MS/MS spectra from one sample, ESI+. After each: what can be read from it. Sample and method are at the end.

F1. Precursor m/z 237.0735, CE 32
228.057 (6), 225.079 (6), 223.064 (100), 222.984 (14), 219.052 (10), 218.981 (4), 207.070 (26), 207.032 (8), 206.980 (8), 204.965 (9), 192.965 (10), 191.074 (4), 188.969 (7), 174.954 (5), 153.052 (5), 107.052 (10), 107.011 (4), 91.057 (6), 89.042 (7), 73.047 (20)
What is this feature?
Reads as siloxane background ion. Estimated probability 0.95. The spectrum may be mixed. Eluted at 3.8 min.

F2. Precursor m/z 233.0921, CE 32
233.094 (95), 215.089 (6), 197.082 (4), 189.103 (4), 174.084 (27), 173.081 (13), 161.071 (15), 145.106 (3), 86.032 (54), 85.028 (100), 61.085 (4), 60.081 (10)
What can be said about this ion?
Fragments with one fitting formula: 85.028 C4H5O2+, 60.081 C3H10N+. Possible markers: 85.028 (the acylcarnitine marker). The spectrum may be mixed. Eluted at 3.8 min.

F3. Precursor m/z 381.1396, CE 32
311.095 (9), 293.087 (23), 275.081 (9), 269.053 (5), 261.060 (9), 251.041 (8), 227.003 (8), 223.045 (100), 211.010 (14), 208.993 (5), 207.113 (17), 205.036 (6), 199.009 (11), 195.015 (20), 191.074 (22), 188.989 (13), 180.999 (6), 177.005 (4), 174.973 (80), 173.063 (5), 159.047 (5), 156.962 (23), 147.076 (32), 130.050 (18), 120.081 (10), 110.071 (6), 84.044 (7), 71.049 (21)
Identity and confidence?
Fragments with one fitting formula: 147.076 C5H11N2O3+, 130.050 C5H8NO3+, 120.081 C8H10N+, 110.071 C5H8N3+, 84.044 C4H6NO+, 71.049 C4H7O+. Eluted at 3.8 min.

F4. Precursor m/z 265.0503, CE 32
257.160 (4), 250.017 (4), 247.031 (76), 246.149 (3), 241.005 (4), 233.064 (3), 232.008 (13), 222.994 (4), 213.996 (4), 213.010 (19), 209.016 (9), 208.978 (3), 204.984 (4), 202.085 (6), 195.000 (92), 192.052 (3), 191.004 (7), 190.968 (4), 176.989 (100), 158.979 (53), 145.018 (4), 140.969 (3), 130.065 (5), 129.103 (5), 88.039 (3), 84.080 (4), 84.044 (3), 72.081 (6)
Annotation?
Fragments with one fitting formula: 129.103 C6H13N2O+, 72.081 C4H10N+. The spectrum may be mixed. Eluted at 3.8 min.

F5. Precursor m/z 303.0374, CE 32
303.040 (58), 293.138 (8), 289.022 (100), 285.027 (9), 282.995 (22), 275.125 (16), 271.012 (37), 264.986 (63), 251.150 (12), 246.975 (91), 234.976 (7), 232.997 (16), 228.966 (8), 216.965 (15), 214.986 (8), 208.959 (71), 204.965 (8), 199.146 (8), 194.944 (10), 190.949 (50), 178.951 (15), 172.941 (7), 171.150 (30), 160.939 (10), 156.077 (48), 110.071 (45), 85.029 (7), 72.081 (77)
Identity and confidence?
Precursor loses CH4O to 271.012, C4H8 to 246.975. Tentative formulas, best first: C10H12N2O7P+ (57% of fragment height). Top candidate: [M+H]+ of C10H11N2O7P. Under C10H12N2O7P+: assigned ions: 289.022 C9H10N2O7P+, 285.027 C10H10N2O6P+, 271.012 C9H8N2O6P+, 246.975 C6H4N2O7P+, 234.976 C5H4N2O7P+, 232.997 C6H6N2O6P+, 214.986 C6H4N2O5P+, 208.959 C3H2N2O7P+, 204.965 C4H2N2O6P+, 194.944 C2N2O7P+, 190.949 C3N2O6P+, 85.029 C4H5O2+. Eluted at 3.8 min.

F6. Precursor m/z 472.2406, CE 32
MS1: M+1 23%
472.241 (35, precursor), 454.229 (3), 426.234 (3), 373.172 (5, C15H25N4O7+ (loss of C5H9NO)), 355.161 (23, C15H23N4O6+), 337.150 (5, C15H21N4O5+), 272.124 (7, C11H18N3O5+), 240.134 (37, C11H18N3O3+), 233.113 (6, C9H17N2O5+), 226.119 (2), 223.108 (3), 222.124 (16, C11H16N3O2+), 199.108 (3), 195.113 (3), 187.109 (5, C8H15N2O3+), 139.087 (9, C7H11N2O+), 129.102 (100, C6H13N2O+), 118.086 (4), 111.092 (2), 84.081 (28, C5H10N+), 84.045 (4), 72.081 (4, C4H10N+)
Identity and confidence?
Ion C20H34N5O8+, likely [M+H]+ of C20H33N5O8; structure open. Estimated probability 0.83. Eluted at 3.8 min.
Chance of each structure for C20H35N5O9 [M+H-H2O]+: CC(C)C(NC(=O)C(CC(=O)O)NC(=O)C(CCCCN)NC(=O)C(N)CCC(=O)O)C(=O)O (in silico) 0.15; other 0.85

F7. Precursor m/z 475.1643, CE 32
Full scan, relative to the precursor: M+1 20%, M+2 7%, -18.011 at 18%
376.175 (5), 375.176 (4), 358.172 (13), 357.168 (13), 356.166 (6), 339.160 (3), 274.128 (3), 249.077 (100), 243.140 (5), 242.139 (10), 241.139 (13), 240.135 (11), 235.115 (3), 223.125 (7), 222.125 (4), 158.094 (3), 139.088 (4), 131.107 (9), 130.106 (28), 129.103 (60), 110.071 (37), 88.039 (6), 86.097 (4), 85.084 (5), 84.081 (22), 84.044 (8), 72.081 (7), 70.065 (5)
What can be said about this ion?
Fragments with one fitting formula: 129.103 C6H13N2O+, 110.071 C5H8N3+, 88.039 C3H6NO2+, 84.081 C5H10N+, 84.044 C4H6NO+, 72.081 C4H10N+, 70.065 C4H8N+. Possible markers: 110.071 (histidine immonium), 84.081 (lysine or pipecolate immonium). Tentative formulas, best first: C22H27N4O6S+ (87% of fragment height). Eluted at 3.8 min.

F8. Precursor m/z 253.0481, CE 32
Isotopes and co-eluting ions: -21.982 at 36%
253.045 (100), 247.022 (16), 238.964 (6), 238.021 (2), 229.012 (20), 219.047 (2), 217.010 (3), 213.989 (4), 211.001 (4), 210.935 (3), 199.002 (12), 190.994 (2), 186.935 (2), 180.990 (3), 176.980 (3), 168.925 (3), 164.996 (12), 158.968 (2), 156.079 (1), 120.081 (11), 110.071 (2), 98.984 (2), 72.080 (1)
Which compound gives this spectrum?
Precursor loses C3H6 to 211.001. Fragments with one fitting formula: 120.081 C8H10N+, 72.080 C4H10N+. Possible markers: 120.081 (phenylalanine immonium). Eluted at 3.8 min.

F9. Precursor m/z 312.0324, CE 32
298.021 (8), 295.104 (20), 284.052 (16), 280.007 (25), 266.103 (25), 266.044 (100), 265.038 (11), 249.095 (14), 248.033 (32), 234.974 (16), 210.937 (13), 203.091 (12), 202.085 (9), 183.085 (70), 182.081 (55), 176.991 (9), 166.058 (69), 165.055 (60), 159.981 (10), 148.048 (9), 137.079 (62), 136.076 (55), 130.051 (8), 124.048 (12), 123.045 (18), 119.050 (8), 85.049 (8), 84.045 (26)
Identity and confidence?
Fragments with one fitting formula: 84.045 C4H6NO+. Possible markers: 84.045 (glutamate or glutamine fragment). The spectrum may be mixed. Eluted at 3.8 min.

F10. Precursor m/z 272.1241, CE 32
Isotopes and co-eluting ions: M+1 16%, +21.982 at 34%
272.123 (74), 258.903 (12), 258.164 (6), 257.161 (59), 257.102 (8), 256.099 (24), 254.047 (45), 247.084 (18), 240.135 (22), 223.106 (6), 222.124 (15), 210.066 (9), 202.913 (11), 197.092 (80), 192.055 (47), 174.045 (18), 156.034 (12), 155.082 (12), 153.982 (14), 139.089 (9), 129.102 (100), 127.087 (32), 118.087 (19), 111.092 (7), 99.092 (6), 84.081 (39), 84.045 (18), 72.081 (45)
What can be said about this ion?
Precursor loses C2H5NO2 to 197.092. Fragments with one fitting formula: 129.102 C6H13N2O+, 127.087 C6H11N2O+, 118.087 C5H12NO2+, 111.092 C6H11N2+, 99.092 C5H11N2+, 84.081 C5H10N+, 84.045 C4H6NO+, 72.081 C4H10N+. Possible markers: 84.081 (lysine or pipecolate immonium), 84.045 (glutamate or glutamine fragment). Eluted at 3.8 min.

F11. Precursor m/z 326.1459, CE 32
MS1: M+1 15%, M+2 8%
194.104 (100, C8H12N5O+)
Which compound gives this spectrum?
Tentative composition C13H20N5O5+. A better scan would help confirm this. Estimated probability 0.70. Eluted at 3.8 min.
Chance of each structure for C13H19N5O5 [M+H]+: OCCCNc1ncnc2c1ncn2C1OC(CO)C(O)C1O 0.17; other 0.83

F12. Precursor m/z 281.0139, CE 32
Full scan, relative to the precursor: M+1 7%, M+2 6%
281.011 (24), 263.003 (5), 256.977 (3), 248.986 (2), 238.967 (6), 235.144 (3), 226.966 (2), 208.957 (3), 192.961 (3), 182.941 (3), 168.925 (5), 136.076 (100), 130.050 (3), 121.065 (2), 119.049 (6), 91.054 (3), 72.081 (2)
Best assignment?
Reads as inorganic or metal-containing ion. A better scan would help confirm this. Estimated probability 0.78. Eluted at 3.9 min.

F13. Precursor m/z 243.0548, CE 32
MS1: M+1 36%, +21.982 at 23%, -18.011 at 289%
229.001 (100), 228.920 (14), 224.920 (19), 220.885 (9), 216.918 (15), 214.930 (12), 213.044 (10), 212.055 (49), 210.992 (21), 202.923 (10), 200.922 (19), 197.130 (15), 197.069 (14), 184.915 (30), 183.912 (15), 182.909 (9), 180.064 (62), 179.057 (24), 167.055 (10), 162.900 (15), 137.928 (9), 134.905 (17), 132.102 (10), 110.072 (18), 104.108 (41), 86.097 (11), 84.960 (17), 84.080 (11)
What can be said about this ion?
Fragments with one fitting formula: 110.072 C5H8N3+, 84.080 C5H10N+. Possible markers: 110.072 (histidine immonium). Eluted at 3.9 min.

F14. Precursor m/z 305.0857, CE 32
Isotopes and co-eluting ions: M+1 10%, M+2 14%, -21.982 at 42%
305.086 (100, precursor), 302.786 (1), 235.120 (1), 218.869 (1), 215.054 (1, C8H8N4NaO2+ (loss of C3H6O3)), 166.061 (1, C7H8N3O2+), 165.057 (1), 155.091 (1), 136.076 (2, C8H10NO+), 121.084 (1), 120.081 (8, C8H10N+), 113.021 (1, C3H6NaO3+), 111.046 (1), 110.071 (5, C5H8N3+), 103.054 (1, C8H7+), 82.065 (1, C5H8N+), 70.065 (2, C4H8N+)
Identity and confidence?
Ion C11H14N4NaO5+, likely [M+Na]+ of C11H14N4O5; structure open. Another ion of the same compound would help confirm this. Estimated probability 0.86. Eluted at 3.9 min.

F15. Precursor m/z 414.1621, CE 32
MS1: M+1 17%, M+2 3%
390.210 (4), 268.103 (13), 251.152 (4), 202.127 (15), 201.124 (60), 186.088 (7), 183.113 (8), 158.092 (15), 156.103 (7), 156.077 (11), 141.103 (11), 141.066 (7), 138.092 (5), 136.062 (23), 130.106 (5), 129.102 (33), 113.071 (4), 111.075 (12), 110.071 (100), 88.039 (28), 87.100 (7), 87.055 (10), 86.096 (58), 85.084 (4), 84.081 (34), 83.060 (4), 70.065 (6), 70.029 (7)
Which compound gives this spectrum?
Precursor loses C6H10O4 to 268.103. Tentative formulas, best first: C16H24N5O8+ (85% of fragment height). Top candidate: [M+H]+ of C16H23N5O8. Under C16H24N5O8+: fragments: 268.103 C9H18NO8+, 201.124 C9H17N2O3+, 186.088 C7H12N3O3+, 183.113 C9H15N2O2+, 158.092 C6H12N3O2+, 156.103 C8H14NO2+, 156.077 C6H10N3O2+, 141.103 C7H13N2O+, 141.066 C6H9N2O2+, 138.092 C8H12NO+, 136.062 C5H6N5+, 129.102 C6H13N2O+, 113.071 C5H9N2O+, 110.071 C5H8N3+, 88.039 C3H6NO2+, 87.055 C3H7N2O+, 86.096 C5H12N+, 84.081 C5H10N+, 83.060 C4H7N2+, 70.065 C4H8N+, 70.029 C3H4NO+. Eluted at 3.9 min.

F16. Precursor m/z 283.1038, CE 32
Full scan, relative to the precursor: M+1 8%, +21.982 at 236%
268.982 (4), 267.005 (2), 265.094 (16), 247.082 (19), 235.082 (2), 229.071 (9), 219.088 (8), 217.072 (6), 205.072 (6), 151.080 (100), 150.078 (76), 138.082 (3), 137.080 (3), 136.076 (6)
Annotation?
Composition C11H15N4O5+; not identified further. A better scan would help confirm this. Eluted at 3.9 min.

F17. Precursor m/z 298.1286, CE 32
284.031 (49), 283.035 (14), 282.052 (36), 281.052 (20), 280.118 (100, C14H18NO5+ (loss of H2O)), 267.998 (17), 266.020 (17), 262.108 (87, C14H16NO4+ (loss of 2 H2O)), 252.124 (15, C13H18NO4+ (loss of CH2O2)), 244.098 (9, C14H14NO3+ (loss of 3 H2O)), 234.113 (83, C13H16NO3+ (loss of CH2O2 + H2O)), 216.103 (24, C13H14NO2+ (loss of CH6O4)), 198.092 (12, C13H12NO+), 166.086 (10, C9H12NO2+), 156.081 (12, C11H10N+), 132.080 (15, C9H10N+), 131.057 (12), 120.081 (33, C8H10N+), 116.071 (15, C5H10NO2+), 110.072 (12), 102.055 (10, C4H8NO2+), 91.055 (14, C7H7+), 86.097 (9, C5H12N+), 84.045 (19, C4H6NO+), 74.060 (10, C3H8NO+), 73.047 (11), 70.065 (11, C4H8N+), 60.045 (36, C2H6NO+)
Which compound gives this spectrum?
Tentative composition C14H20NO6+. Estimated probability 0.74. The spectrum may be mixed. Eluted at 3.9 min.

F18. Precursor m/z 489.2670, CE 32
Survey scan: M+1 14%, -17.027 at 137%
480.749 (8), 433.213 (28), 432.713 (100), 423.709 (11), 287.178 (13), 260.197 (31, C12H26N3O3+), 240.139 (9, C16H18NO+), 231.096 (10, C7H13N5O4+•), 203.103 (19, C8H15N2O4+), 175.120 (18, C6H15N4O2+), 175.073 (12, C7H7N6+), 166.114 (11), 147.077 (35, C5H11N2O3+), 140.069 (10, C5H8N4O+•), 129.102 (94, C6H13N2O+), 129.068 (26), 116.071 (15, C5H10NO2+), 115.087 (15, C5H11N2O+), 112.088 (17, C5H10N3+), 110.071 (13, C5H8N3+), 102.055 (42, C4H8NO2+), 101.071 (7, C4H9N2O+), 86.097 (11, C5H12N+), 84.081 (43, C5H10N+), 84.045 (26, C4H6NO+), 74.060 (39, C3H8NO+), 70.065 (34, C4H8N+), 60.045 (44, C2H6NO+)
Identity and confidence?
Ion C20H37N6O8+, likely [M+H]+ of C20H36N6O8; structure open. A better scan would help confirm this. Estimated probability 0.93. Eluted at 3.9 min.
Chance of each structure for C20H36N6O8 [M+H]+: CC(C)C(NC(=O)C(CC(=O)O)NC(=O)C(CCCCN)NC(=O)C(N)CCC(N)=O)C(=O)O (in silico) 0.16; other 0.84

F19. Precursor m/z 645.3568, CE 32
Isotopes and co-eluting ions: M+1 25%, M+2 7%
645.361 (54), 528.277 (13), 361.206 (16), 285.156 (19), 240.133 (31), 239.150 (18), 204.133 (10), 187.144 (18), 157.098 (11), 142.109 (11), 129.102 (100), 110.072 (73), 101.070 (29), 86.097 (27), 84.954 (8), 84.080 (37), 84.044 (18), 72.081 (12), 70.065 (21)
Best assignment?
Fragments with one fitting formula: 142.109 C5H12N5+, 129.102 C6H13N2O+, 101.070 C4H9N2O+, 86.097 C5H12N+, 84.080 C5H10N+, 84.044 C4H6NO+, 72.081 C4H10N+, 70.065 C4H8N+. Possible markers: 86.097 (leucine or isoleucine immonium), 84.080 (lysine or pipecolate immonium), 84.044 (glutamate or glutamine fragment). Eluted at 3.9 min.

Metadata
Instrument: Thermo Q Exactive HF-X Orbitrap
Preparation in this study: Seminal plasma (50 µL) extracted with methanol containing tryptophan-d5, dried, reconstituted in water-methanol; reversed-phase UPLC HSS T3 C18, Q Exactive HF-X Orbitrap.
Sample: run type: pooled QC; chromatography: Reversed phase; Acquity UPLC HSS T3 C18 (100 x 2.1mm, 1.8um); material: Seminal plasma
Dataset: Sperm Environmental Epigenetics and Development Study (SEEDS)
